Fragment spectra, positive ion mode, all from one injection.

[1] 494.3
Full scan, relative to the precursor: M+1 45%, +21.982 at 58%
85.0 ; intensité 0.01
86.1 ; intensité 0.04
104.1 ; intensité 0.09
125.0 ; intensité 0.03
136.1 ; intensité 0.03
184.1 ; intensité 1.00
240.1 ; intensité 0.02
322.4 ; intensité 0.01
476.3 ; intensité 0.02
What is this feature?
Best ion formula, uncertain: C28H48NO6+. The call may need more than this one scan. Retention 2.7 min.

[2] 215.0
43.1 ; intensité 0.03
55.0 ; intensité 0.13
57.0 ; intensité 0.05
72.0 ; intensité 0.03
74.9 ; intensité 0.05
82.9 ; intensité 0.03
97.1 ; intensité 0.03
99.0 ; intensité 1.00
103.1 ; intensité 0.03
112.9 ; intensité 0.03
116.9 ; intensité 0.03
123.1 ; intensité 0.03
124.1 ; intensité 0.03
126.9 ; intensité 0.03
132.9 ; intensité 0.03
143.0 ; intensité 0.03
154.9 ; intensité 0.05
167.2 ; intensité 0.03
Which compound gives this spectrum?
Reads as inorganic or metal-containing ion. Retention 3.0 min.

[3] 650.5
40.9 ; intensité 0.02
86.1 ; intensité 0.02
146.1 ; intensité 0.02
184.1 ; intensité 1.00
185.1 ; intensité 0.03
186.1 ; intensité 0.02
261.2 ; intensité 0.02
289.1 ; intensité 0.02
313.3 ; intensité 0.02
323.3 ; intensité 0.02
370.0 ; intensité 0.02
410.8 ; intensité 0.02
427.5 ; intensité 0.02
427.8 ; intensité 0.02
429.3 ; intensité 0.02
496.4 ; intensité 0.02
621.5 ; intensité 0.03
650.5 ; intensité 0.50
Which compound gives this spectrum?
Best ion formula, uncertain: C34H69NO8P+. A better scan would help confirm this. Retention 2.1 min.

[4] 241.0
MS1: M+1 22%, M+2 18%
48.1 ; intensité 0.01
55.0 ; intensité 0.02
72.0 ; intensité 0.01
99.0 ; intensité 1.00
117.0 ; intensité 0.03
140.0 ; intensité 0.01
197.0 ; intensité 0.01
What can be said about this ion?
Reads as inorganic or metal-containing ion. Retention 3.1 min.

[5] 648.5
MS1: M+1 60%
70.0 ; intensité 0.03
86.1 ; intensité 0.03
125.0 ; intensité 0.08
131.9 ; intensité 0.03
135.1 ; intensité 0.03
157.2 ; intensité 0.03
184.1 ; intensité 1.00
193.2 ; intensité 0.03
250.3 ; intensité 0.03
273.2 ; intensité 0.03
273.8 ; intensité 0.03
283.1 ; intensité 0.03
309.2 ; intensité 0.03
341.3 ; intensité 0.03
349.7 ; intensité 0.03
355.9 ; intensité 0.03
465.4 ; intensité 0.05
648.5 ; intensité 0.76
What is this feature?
Best ion formula, uncertain: C34H67NO8P+. Retention 2.2 min.

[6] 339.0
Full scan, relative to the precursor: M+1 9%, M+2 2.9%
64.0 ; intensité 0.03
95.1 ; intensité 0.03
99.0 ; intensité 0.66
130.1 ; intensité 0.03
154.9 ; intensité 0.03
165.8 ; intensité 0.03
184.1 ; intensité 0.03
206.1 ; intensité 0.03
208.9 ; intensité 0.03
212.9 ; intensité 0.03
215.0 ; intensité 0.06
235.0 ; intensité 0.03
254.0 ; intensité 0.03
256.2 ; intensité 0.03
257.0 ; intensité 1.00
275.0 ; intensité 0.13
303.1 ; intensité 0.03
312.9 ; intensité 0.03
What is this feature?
Reads as inorganic or metal-containing ion. Retention 3.0 min.

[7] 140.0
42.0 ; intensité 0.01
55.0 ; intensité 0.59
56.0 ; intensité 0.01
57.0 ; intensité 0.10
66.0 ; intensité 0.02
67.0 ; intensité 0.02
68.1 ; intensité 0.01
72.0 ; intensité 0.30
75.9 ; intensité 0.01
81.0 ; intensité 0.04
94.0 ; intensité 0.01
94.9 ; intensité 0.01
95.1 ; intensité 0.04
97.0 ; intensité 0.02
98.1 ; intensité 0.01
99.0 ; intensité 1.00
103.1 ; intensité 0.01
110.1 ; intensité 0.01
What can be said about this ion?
Reads as inorganic or metal-containing ion. Retention 3.0 min.

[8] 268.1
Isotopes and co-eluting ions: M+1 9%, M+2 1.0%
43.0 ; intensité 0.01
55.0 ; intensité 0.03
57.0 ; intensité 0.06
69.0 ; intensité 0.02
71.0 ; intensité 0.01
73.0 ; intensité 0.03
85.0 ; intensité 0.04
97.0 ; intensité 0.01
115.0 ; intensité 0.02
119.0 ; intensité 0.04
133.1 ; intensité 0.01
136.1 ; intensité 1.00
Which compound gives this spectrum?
Best ion formula, uncertain: C9H14N7O3+. Retention 2.7 min.

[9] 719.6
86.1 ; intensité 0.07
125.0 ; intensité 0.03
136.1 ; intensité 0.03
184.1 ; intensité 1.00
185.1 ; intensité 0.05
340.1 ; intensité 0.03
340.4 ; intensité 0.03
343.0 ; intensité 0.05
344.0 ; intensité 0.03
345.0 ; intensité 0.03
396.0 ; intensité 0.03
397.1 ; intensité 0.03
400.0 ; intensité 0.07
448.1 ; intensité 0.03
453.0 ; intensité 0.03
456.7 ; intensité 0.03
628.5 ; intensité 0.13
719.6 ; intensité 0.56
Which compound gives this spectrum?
Best ion formula, uncertain: C40H84N2O6P+. Retention 2.8 min.

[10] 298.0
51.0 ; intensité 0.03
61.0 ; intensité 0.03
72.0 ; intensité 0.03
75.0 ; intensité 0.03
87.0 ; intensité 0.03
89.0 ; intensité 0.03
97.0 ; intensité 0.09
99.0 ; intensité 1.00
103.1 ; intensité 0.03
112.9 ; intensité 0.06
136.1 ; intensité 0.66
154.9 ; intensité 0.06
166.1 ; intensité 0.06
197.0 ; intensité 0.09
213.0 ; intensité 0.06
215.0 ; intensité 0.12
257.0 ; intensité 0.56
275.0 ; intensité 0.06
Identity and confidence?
Reads as inorganic or metal-containing ion. A better scan would help confirm this. The spectrum may be mixed. Retention 3.1 min.

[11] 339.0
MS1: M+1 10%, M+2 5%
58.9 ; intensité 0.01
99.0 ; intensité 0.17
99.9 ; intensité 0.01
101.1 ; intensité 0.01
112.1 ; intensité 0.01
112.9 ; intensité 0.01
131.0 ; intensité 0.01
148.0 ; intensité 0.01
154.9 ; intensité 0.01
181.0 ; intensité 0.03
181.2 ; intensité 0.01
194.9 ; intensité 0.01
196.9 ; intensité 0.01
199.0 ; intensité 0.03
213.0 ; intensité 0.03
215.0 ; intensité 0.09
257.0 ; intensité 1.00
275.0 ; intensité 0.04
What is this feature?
Reads as inorganic or metal-containing ion. Retention 3.1 min.

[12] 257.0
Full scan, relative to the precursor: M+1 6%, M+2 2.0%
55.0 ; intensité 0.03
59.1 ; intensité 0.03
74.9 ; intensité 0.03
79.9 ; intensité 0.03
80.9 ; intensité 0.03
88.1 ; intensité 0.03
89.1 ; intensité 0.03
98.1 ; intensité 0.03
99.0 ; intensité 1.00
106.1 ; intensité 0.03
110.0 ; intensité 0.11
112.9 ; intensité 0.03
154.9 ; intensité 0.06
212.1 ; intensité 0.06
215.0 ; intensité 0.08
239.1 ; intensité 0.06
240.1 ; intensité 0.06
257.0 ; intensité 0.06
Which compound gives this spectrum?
Reads as inorganic or metal-containing ion. A better scan would help confirm this. Retention 3.0 min.

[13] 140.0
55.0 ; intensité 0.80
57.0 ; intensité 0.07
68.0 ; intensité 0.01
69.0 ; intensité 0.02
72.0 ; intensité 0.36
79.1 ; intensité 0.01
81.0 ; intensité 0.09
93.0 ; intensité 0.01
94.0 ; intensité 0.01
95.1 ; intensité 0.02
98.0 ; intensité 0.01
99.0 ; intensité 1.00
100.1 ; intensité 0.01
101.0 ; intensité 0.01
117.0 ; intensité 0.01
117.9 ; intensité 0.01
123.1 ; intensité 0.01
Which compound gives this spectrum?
Reads as inorganic or metal-containing ion. Retention 3.1 min.

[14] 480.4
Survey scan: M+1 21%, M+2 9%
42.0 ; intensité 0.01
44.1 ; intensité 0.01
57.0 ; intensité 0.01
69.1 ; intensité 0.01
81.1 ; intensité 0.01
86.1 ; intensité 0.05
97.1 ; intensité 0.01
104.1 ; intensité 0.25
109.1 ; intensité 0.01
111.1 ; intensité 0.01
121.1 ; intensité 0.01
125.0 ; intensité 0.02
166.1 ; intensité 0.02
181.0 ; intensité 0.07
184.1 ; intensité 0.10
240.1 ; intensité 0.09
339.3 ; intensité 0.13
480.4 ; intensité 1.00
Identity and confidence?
Best ion formula, uncertain: C28H50NO5+. The call may need more than this one scan. Retention 2.7 min.

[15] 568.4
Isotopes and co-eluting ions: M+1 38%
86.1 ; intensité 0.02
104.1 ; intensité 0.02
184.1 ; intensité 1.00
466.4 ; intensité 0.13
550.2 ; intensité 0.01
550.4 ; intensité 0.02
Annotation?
Ion C27H55NO9P+, likely [M+H]+ of C27H54NO9P; structure open. Likely class: Glycerophospholipids. A better scan would help confirm this. Retention 2.6 min.

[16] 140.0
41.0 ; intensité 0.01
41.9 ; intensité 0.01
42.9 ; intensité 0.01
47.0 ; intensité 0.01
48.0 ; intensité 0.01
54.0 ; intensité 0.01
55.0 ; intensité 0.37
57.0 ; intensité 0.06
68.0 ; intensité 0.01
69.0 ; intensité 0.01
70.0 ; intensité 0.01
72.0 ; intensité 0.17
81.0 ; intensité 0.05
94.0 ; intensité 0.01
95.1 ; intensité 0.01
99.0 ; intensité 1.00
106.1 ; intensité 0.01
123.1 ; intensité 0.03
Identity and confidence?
Reads as inorganic or metal-containing ion. Retention 3.1 min.

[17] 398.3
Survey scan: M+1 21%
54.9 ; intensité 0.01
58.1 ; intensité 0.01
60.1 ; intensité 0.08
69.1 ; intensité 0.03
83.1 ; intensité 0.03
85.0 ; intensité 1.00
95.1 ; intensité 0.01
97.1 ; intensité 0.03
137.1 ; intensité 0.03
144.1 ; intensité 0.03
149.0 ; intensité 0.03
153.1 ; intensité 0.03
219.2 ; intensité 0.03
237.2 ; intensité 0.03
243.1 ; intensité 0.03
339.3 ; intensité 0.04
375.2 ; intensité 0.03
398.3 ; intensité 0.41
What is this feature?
Best ion formula, uncertain: C27H44NO+. The call may need more than this one scan. Retention 2.4 min.

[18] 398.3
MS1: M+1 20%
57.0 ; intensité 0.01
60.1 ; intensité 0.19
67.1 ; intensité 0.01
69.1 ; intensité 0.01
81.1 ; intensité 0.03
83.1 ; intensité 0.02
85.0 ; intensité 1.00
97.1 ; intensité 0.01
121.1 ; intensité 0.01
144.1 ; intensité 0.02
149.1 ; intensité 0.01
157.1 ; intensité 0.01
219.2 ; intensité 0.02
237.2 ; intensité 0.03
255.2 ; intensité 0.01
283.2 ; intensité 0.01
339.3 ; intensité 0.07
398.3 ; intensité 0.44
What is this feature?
Best ion formula, uncertain: C27H44NO+. The call may need more than this one scan. Retention 2.6 min.

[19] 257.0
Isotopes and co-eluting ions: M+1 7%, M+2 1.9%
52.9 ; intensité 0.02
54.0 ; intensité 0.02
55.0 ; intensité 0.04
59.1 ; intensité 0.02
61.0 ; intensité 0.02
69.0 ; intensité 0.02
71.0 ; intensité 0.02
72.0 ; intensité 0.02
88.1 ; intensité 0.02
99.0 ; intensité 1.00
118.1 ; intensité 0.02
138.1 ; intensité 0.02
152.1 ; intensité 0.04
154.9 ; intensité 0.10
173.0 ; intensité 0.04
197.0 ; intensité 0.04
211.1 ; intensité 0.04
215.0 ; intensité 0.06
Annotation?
Reads as inorganic or metal-containing ion. Retention 3.2 min.

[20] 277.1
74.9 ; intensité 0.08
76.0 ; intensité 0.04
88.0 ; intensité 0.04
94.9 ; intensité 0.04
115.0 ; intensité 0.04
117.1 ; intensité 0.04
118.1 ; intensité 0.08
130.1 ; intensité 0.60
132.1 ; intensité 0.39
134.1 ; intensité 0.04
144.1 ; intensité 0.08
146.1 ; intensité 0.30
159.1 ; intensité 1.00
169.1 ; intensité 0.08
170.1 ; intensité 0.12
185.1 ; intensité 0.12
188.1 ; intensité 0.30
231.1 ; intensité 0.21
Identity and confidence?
Best ion formula, uncertain: C13H17N4O3+. A better scan would help confirm this. Retention 2.8 min.

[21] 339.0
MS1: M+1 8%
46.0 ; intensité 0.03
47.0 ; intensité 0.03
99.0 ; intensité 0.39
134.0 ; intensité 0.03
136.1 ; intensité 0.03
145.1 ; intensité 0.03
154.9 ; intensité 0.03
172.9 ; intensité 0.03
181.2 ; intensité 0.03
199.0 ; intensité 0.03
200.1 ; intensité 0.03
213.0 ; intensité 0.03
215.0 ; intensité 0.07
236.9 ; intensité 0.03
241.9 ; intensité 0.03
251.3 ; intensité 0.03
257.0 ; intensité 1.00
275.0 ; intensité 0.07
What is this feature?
Reads as inorganic or metal-containing ion. A better scan would help confirm this. Retention 3.0 min.

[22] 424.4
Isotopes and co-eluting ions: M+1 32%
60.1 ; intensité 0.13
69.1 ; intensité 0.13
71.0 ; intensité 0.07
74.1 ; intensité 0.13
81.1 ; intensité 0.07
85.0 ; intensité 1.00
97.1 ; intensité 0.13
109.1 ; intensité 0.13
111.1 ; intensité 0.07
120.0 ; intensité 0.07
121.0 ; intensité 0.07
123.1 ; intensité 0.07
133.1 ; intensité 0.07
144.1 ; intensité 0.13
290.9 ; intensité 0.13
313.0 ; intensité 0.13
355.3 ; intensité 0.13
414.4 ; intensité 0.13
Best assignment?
Best ion formula, uncertain: C22H50NO6+. The call may need more than this one scan. Retention 2.3 min.
Possible structures for C22H46O6 [M+NH4]+ (probability): Laureth-5, CCCCCCCCCCCCOCCOCCOCCOCCOCCO (49%) | other (51%)

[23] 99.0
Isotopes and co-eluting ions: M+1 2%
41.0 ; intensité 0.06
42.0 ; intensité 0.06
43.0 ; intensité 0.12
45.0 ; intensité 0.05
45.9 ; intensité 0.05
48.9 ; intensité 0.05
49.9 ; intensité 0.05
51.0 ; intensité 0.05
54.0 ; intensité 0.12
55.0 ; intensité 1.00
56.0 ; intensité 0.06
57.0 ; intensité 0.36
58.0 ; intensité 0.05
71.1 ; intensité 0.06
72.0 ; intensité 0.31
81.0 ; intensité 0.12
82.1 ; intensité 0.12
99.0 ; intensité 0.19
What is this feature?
Reads as inorganic or metal-containing ion. Retention 3.0 min.

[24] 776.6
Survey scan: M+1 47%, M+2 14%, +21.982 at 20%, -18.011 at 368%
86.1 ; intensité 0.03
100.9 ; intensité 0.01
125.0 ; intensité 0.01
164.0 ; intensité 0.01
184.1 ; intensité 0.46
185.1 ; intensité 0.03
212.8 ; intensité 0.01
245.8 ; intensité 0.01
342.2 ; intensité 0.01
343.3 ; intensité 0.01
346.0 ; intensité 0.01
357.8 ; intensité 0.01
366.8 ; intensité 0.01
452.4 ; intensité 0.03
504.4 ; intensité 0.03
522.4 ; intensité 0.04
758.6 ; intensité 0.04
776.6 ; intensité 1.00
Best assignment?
Best ion formula, uncertain: C43H87NO8P+. Retention 2.3 min.

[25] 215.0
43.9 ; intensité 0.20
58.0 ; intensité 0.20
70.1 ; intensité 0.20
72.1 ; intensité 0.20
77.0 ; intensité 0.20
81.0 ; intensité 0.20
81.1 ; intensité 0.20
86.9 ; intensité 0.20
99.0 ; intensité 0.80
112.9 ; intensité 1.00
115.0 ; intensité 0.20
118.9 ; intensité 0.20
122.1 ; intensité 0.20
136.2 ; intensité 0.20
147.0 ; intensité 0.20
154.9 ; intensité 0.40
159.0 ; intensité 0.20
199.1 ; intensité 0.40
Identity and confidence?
Reads as inorganic or metal-containing ion. A better scan would help confirm this. Retention 3.1 min.

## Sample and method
Source: Homo sapiens
Mass spectrometer: ABI Sciex 6600 TripleTOF
Study design: Untargeted metabolomics of MCF-7 breast cancer cells comparing control cells with YEATS4 knockdown cells. The study tests how this histone crotonylation reader affects fatty acid metabolism. Pooled QC samples were also run.
Genotype: wild type
Strain: MCF-7
Material: breast cancer cells
This injection: chromatography: Reversed phase; ACQUITY UPLC BEH Amide (100 x 2.1mm,1.7um)
Study: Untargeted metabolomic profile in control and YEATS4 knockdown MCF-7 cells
